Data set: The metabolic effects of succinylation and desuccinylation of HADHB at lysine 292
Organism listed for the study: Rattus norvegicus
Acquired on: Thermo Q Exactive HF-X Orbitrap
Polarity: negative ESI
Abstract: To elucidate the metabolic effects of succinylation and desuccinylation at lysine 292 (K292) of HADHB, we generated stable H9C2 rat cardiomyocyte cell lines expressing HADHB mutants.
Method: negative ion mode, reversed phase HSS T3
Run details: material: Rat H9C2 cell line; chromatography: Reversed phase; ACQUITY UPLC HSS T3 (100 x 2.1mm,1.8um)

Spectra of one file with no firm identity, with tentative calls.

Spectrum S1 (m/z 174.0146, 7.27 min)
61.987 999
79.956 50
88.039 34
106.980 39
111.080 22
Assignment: Ion formula probably C4H4N3O5-.

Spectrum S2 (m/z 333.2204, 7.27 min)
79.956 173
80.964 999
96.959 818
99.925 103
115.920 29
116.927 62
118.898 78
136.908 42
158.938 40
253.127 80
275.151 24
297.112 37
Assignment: Ion formula probably C18H34ClO3-. Another ion of the same compound would help confirm this. Some main peaks are unassigned, so the spectrum may be mixed.

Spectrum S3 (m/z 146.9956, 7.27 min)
65.013 103 C3HN2-
68.994 103
82.040 90
84.008 999 C3H2NO2-
105.044 135
106.039 72
Assignment: Ion formula probably C4H4ClN2O2-. A better scan would help confirm this.

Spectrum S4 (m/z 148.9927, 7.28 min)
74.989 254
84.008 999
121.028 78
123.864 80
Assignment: Ion formula probably C4H4ClN2O2-. The selected precursor is its M+2 isotope peak.

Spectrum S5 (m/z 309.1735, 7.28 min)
79.956 28
96.959 633 HO4S-
122.975 29 C2H3O4S-
309.173 999 C14H29O5S- precursor
Assignment: [M-H]- of C14H30O5S; probably C12-ae1s (tentative), CCCCCCCCCCCCOCCOS(=O)(=O)O or a near isomer.
Structure candidates for C14H30O5S [M-H]-, most likely first: 0.81 C12-ae1s (tentative), CCCCCCCCCCCCOCCOS(=O)(=O)O; 0.19 not listed

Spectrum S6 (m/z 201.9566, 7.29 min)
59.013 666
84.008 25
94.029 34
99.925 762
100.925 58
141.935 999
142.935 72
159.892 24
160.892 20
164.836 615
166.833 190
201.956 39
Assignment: Reads as inorganic or metal-containing ion.

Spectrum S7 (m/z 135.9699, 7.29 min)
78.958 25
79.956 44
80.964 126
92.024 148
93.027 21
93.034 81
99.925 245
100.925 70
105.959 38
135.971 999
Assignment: Reads as inorganic or metal-containing ion. A better scan would help confirm this.

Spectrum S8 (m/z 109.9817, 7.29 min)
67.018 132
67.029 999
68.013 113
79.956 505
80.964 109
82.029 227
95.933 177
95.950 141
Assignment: No confident match or formula.
